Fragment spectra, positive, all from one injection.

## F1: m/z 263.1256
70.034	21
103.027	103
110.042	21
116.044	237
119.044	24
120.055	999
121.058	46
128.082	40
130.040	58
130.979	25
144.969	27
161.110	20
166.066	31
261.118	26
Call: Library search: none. Ranked ion formulas (unconfirmed): C11H15N6O2+, score 0.10. Fragments with one fitting formula: 130.040 C7H4N3+, 120.055 C6H6N3+. Elutes at 2.1 min.

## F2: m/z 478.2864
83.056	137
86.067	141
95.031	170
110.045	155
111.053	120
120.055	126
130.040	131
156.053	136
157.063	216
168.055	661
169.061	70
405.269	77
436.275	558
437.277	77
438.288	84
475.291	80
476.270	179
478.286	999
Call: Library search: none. No confident formula. Mass differences fit C2H2O to 436.275. Fragments with one fitting formula: 120.055 C6H6N3+. Elutes at 3.2 min.

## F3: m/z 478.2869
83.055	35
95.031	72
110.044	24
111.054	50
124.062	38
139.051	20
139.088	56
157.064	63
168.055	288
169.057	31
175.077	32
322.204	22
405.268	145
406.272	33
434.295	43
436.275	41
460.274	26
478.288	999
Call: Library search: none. No confident formula. Mass differences fit C2H2O to 436.275, CO2 to 434.295. Fragments with one fitting formula: 168.055 C10H6N3+. Elutes at 3.3 min.

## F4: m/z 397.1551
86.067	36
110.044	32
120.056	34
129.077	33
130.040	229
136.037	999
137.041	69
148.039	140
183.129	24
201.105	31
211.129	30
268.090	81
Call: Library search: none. Ranked ion formulas (unconfirmed): C17H25N4O5S+, score 0.13. Elutes at 3.0 min.

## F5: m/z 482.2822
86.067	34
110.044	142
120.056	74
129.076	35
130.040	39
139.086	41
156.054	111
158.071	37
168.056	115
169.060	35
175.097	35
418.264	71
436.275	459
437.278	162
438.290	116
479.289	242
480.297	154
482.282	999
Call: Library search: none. No confident formula. Mass differences fit CO2 to 438.290, CH2O2 to 436.275, CH2O2 + H2O to 418.264. Fragments with one fitting formula: 168.056 C10H6N3+, 158.071 C9H8N3+. Elutes at 3.3 min.

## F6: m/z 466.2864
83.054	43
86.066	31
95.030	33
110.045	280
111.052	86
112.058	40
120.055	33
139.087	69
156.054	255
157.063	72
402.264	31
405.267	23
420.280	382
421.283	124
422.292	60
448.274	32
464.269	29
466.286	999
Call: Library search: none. No confident formula. Mass differences fit CH2O2 to 420.280. Fragments with one fitting formula: 139.087 C7H11N2O+. Elutes at 3.3 min.

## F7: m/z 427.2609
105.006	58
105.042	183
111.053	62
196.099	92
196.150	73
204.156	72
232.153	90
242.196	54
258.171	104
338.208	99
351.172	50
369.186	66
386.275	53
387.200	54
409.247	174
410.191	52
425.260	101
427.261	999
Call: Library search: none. No confident formula. Elutes at 3.9 min.

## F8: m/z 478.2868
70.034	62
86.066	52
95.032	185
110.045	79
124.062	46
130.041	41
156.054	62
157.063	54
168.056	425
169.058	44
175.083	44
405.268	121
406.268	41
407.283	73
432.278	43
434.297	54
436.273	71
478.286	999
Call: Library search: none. No confident formula. Mass differences fit CO2 to 434.297. Elutes at 3.3 min.

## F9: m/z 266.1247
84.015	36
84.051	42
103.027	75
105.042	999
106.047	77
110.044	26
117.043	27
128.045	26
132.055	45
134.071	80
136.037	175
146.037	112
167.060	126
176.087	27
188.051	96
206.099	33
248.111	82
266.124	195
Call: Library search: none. Ranked ion formulas (unconfirmed): C10H20NO7+, score 0.58. Top candidate: [M+H]+ of C10H19NO7. Elutes at 0.9 min.

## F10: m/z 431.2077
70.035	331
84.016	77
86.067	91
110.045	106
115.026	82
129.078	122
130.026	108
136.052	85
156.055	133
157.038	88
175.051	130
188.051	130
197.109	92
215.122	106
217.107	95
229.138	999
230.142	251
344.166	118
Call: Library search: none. No confident formula. Fragments with one fitting formula: 156.055 C9H6N3+. Elutes at 2.1 min.

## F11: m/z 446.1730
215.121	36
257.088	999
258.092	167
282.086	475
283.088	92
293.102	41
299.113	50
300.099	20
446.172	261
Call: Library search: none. Ranked ion formulas (unconfirmed): C15H33N3O8PS+, score 0.15. Elutes at 2.5 min.

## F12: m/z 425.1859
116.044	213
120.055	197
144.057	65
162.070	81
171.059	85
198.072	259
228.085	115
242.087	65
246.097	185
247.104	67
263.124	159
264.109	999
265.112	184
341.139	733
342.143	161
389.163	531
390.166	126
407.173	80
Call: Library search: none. No confident formula. Mass differences fit 2 H2O to 389.163. Fragments with one fitting formula: 120.055 C6H6N3+. Elutes at 2.5 min.

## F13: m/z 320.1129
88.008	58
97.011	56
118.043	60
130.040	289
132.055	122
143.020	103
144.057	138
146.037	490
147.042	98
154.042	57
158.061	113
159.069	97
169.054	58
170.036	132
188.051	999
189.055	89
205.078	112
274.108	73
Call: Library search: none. No confident formula. Fragments with one fitting formula: 132.055 C7H6N3+, 130.040 C7H4N3+. Elutes at 1.9 min.

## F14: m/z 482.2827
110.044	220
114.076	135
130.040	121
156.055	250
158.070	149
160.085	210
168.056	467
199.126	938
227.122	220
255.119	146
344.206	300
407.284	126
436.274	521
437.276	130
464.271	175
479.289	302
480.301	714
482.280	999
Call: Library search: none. No confident formula. Mass differences fit H2O to 464.271, CH2O2 to 436.274. Fragments with one fitting formula: 156.055 C9H6N3+. Elutes at 3.3 min.

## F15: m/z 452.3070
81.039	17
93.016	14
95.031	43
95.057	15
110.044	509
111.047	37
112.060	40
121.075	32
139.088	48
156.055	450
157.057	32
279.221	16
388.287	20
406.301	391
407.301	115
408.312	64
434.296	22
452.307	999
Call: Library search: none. No confident formula. Mass differences fit CH2O2 to 406.301. Fragments with one fitting formula: 121.075 C7H9N2+. Elutes at 3.6 min.

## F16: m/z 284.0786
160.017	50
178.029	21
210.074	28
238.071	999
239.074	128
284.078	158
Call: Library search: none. Ranked ion formulas (unconfirmed): C12H14NO7+, score 0.28. Elutes at 2.3 min.

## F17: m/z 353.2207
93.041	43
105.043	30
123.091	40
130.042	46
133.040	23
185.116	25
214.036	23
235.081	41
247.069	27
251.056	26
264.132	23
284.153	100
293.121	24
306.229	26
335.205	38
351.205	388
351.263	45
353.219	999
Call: Best ion formula, uncertain: C20H30N2NaO2+. A better scan would help confirm this. Elutes at 3.8 min.

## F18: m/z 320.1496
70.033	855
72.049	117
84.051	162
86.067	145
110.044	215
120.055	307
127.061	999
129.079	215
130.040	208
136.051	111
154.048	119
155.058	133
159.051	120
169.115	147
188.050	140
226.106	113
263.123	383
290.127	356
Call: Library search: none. No confident formula. Fragments with one fitting formula: 130.040 C7H4N3+, 120.055 C6H6N3+. Elutes at 2.5 min.

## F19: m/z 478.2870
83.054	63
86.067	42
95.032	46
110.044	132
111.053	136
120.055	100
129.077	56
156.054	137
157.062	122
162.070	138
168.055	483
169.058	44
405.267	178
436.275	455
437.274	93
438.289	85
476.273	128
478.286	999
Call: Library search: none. No confident formula. Mass differences fit C2H2O to 436.275. Fragments with one fitting formula: 168.055 C10H6N3+. Elutes at 3.3 min.

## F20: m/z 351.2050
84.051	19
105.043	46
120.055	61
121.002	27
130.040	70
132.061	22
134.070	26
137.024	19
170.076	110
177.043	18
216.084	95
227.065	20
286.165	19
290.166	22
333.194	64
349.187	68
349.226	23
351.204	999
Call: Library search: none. No confident formula. Mass differences fit H2O to 333.194. Fragments with one fitting formula: 134.070 C7H8N3+, 120.055 C6H6N3+. Elutes at 3.8 min.

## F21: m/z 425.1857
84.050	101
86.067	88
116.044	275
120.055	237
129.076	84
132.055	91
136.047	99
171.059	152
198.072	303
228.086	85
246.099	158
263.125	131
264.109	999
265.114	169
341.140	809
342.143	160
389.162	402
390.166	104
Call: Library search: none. No confident formula. Fragments with one fitting formula: 132.055 C7H6N3+, 120.055 C6H6N3+. Elutes at 2.6 min.

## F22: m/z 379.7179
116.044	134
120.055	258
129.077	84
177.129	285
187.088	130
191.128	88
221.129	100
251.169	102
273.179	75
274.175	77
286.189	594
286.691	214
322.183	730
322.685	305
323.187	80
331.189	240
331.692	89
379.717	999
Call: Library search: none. No confident formula. Fragments with one fitting formula: 120.055 C6H6N3+. Elutes at 2.5 min.

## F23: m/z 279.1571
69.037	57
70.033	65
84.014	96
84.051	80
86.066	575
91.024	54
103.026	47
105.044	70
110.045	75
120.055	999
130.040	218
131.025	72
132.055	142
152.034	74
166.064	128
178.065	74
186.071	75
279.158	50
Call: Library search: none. No confident formula. Fragments with one fitting formula: 132.055 C7H6N3+, 130.040 C7H4N3+, 120.055 C6H6N3+, 105.044 C6H5N2+. Elutes at 2.7 min.

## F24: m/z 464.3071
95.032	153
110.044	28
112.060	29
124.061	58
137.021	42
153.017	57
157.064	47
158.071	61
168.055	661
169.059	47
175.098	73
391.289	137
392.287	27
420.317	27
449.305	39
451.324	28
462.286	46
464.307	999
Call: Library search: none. No confident formula. Fragments with one fitting formula: 168.055 C10H6N3+, 158.071 C9H8N3+. Elutes at 3.7 min.

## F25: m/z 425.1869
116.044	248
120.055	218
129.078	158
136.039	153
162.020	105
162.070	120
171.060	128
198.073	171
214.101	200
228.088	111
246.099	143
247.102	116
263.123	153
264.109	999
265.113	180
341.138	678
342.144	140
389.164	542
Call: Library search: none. No confident formula. Mass differences fit 2 H2O to 389.164. Fragments with one fitting formula: 120.055 C6H6N3+. Elutes at 2.5 min.

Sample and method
Source: Coprinopsis atramentaria
Instrument: impact HD
This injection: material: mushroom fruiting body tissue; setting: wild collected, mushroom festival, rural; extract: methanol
Title: Mount Pisgah Mushrooms 2019 Samples
Tags: Mushrooms, Mount Pisgah
